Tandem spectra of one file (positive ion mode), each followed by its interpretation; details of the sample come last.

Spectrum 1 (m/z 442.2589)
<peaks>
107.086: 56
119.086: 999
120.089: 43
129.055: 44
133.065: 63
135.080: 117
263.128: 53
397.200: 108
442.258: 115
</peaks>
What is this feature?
Best ion formula, uncertain: C26H36NO5+. Another ion of the same compound would help confirm this. Confidence 0.76. It comes off at 2.5 min.
Peak formulas, by exact mass: m/z 107.086 C8H11+ | m/z 119.086 C9H11+ | m/z 129.055 C6H9O3+ | m/z 133.065 C9H9O+ | m/z 135.080 C9H11O+ | m/z 442.258 C26H36NO5+ precursor

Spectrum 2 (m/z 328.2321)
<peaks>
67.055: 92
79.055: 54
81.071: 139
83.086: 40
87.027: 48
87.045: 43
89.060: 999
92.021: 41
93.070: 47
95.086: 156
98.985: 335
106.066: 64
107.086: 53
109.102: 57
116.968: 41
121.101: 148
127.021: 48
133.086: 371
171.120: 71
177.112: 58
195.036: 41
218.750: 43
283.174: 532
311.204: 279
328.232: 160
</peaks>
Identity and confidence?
Best ion formula, uncertain: C14H34NO7+. This scan alone may not settle the call. Confidence 0.70. It comes off at 2.5 min.
Peak formulas, by exact mass: m/z 67.055 C5H7+ | m/z 79.055 C6H7+ | m/z 81.071 C6H9+ | m/z 83.086 C6H11+ | m/z 87.045 C4H7O2+ | m/z 89.060 C4H9O2+ | m/z 93.070 C7H9+ | m/z 95.086 C7H11+ | m/z 107.086 C8H11+ | m/z 109.102 C8H13+ | m/z 121.101 C9H13+ | m/z 133.086 C6H13O3+ | m/z 177.112 C8H17O4+ | m/z 328.232 C14H34NO7+ precursor
Chance of each structure for C14H30O7 [M+NH4]+: CCOCCOCCOCCOCCOCCOCCO (38%) | something else (62%)

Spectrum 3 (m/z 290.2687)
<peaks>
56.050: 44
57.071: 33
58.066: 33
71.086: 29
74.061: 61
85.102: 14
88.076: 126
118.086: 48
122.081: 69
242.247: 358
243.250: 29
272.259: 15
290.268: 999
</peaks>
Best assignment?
Likely formula C16H35NO3 ([M+H]+, ion C16H36NO3+). It comes off at 2.5 min.

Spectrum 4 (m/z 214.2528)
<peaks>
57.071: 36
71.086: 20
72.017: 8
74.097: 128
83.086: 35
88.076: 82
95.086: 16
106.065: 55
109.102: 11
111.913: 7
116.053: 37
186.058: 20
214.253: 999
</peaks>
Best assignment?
Likely formula C14H31N ([M+H]+, ion C14H32N+). Likely class: Organonitrogen compounds. Confidence 0.83. It comes off at 2.4 min.
Peak formulas, by exact mass: m/z 57.071 C4H9+ | m/z 71.086 C5H11+ | m/z 74.097 C4H12N+ | m/z 83.086 C6H11+ | m/z 214.253 C14H32N+ precursor
Chance of each structure for C14H31N [M+H]+: N-butyldecan-2-amine, CCCCCCCCC(C)NCCCC (12%) | something else (88%)

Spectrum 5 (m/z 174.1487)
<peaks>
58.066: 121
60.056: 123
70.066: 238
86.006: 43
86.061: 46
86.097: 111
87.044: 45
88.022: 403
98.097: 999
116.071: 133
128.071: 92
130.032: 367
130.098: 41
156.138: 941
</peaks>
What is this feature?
Ion formula C9H20NO2+; adduct and structure open. Confidence 1.00. It comes off at 2.4 min.
Peak formulas, by exact mass: m/z 58.066 C3H8N+ | m/z 70.066 C4H8N+ | m/z 86.061 C4H8NO+ | m/z 86.097 C5H12N+ | m/z 87.044 C4H7O2+ | m/z 98.097 C6H12N+ | m/z 116.071 C5H10NO2+ | m/z 156.138 C9H18NO+
Chance of each structure for C9H21NO3 [M+H-H2O]+: Triisopropanolamine, CC(O)CN(CC(C)O)CC(C)O (30%) | something else (70%)

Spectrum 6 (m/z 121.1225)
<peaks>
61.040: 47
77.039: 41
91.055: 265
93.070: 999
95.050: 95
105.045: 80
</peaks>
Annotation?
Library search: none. No confident formula. It comes off at 2.5 min.

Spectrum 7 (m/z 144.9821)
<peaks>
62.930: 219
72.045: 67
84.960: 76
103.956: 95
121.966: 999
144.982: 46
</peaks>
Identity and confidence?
Likely inorganic or metal-containing ion. Confidence 0.80. It comes off at 2.5 min.

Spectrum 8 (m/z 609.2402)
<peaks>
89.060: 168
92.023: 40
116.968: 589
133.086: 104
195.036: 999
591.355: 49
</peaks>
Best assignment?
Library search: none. No confident formula. Fragments with one fitting formula: 133.086 C6H13O3+, 89.060 C4H9O2+. Often a marker: 89.060 (polyethylene glycol unit); isomers are possible. It comes off at 2.5 min.

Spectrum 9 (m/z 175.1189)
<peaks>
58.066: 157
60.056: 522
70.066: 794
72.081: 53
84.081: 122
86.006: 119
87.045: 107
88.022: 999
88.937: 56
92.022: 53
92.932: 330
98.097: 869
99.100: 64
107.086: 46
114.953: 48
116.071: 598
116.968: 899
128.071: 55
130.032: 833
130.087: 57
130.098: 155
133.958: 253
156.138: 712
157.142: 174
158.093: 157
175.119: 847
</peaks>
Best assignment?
Ion formula C6H15N4O2+; adduct and structure open. It comes off at 2.5 min.

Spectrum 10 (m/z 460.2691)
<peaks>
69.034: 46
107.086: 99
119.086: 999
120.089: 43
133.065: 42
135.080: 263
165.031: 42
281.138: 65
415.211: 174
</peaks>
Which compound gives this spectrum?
Likely formula C26H34O6 ([M+NH4]+, ion C26H38NO6+). This scan alone may not settle the call. Confidence 0.76. It comes off at 2.5 min.
Peak formulas, by exact mass: m/z 69.034 C4H5O+ | m/z 107.086 C8H11+ | m/z 119.086 C9H11+ | m/z 133.065 C9H9O+ | m/z 135.080 C9H11O+

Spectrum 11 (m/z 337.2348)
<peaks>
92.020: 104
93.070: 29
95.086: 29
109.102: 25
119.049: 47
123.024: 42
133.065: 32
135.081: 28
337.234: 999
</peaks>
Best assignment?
Likely formula C18H34O4 ([M+Na]+, ion C18H34NaO4+). Another ion of the same compound would help confirm this. Confidence 0.71. It comes off at 2.4 min.
Peak formulas, by exact mass: m/z 93.070 C7H9+ | m/z 95.086 C7H11+ | m/z 109.102 C8H13+ | m/z 119.049 C8H7O+ | m/z 133.065 C9H9O+ | m/z 135.081 C9H11O+ | m/z 337.234 C18H34NaO4+ precursor

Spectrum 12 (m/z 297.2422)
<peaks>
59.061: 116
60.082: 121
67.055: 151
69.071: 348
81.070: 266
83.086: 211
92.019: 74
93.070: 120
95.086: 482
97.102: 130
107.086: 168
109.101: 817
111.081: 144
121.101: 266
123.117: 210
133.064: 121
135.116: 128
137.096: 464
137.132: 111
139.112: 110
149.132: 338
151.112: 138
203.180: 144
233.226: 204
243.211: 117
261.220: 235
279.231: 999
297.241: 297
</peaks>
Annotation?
Ion formula C18H33O3+; adduct and structure open. Confidence 1.00. It comes off at 2.4 min.
Peak formulas, by exact mass: m/z 67.055 C5H7+ | m/z 69.071 C5H9+ | m/z 81.070 C6H9+ | m/z 83.086 C6H11+ | m/z 93.070 C7H9+ | m/z 95.086 C7H11+ | m/z 97.102 C7H13+ | m/z 107.086 C8H11+ | m/z 109.101 C8H13+ | m/z 111.081 C7H11O+ | m/z 121.101 C9H13+ | m/z 123.117 C9H15+ | m/z 133.064 C9H9O+ | m/z 137.096 C9H13O+ | m/z 137.132 C10H17+ | m/z 139.112 C9H15O+ | m/z 149.132 C11H17+ | m/z 151.112 C10H15O+ | m/z 203.180 C15H23+ | m/z 243.211 C18H27+ | m/z 297.241 C18H33O3+ precursor

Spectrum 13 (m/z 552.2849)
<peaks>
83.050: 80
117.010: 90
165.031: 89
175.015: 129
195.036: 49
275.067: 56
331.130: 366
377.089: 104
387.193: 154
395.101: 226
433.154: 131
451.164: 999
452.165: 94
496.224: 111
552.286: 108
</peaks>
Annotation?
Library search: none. No confident formula. Precursor loses C4H8 to 496.224. Fragments with one fitting formula: 83.050 C5H7O+. It comes off at 2.5 min.

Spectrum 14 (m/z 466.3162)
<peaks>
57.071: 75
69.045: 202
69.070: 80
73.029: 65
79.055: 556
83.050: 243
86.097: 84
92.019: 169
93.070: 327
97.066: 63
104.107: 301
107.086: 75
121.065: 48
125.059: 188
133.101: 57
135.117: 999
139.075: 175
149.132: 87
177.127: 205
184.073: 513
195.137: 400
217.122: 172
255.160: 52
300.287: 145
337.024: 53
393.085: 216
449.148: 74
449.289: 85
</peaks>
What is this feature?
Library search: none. No confident formula. Fragments with one fitting formula: 135.117 C10H15+, 133.101 C10H13+, 107.086 C8H11+, 104.107 C5H14NO+, 97.066 C6H9O+, 93.070 C7H9+, 86.097 C5H12N+, 83.050 C5H7O+, 79.055 C6H7+, 73.029 C3H5O2+, 69.070 C5H9+, 69.045 C3H5N2+. Often a marker: 104.107 (choline); isomers are possible. It comes off at 2.5 min.

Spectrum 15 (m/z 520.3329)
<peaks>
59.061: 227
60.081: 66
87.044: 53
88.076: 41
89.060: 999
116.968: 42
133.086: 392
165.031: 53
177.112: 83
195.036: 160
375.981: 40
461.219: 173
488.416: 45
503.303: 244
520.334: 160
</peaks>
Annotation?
[M+NH4]+ of C22H46O12; best candidate, uncertain: undecaethylene glycol, OCCOCCOCCOCCOCCOCCOCCOCCOCCOCCOCCO. This scan alone may not settle the call. Confidence 0.69. It comes off at 2.5 min.
Peak formulas, by exact mass: m/z 87.044 C4H7O2+ | m/z 89.060 C4H9O2+ | m/z 133.086 C6H13O3+ | m/z 177.112 C8H17O4+ | m/z 520.334 C22H50NO12+ precursor
Chance of each structure for C22H46O12 [M+NH4]+: undecaethylene glycol, OCCOCCOCCOCCOCCOCCOCCOCCOCCOCCOCCO (69%) | something else (31%)

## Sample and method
Acquired on: Q-Exactive MS
Study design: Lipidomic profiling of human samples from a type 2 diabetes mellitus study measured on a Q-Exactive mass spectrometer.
Run type: pooled QC
Dataset: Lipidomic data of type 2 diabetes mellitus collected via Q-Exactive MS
Keywords: metabolomics
MassIVE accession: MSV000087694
